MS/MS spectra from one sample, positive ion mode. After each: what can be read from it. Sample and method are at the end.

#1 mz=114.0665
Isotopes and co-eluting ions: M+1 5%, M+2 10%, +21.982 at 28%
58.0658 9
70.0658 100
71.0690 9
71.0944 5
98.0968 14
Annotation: Likely formula C4H7N3O ([M+H]+, ion C4H8N3O+). Retention time: 19.8 min. Energy setting: 30.

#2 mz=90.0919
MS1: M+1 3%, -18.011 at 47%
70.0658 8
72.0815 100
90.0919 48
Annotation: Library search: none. No formula scored well. Precursor loses H2O to 72.0815. Low-mass fragments fit 72.0815 C4H10N+. Retention time: 19.8 min. Energy setting: 30.

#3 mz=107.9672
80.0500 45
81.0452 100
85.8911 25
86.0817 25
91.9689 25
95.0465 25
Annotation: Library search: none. No formula scored well. Retention time: 19.8 min. Energy setting: 30.

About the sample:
Sample origin: Mus musculus
Mass spectrometer: Thermo Q Exactive HF-X Orbitrap
Run details: material: Liver; method: HILIC positive mode; treatment: fed (control); extract: acetonitrile/methanol/water 4/4/2; genotype: wild type; chromatography: HILIC; Merck ZIC-HILIC (2.1x100 mm, 3.5 μm)
Title: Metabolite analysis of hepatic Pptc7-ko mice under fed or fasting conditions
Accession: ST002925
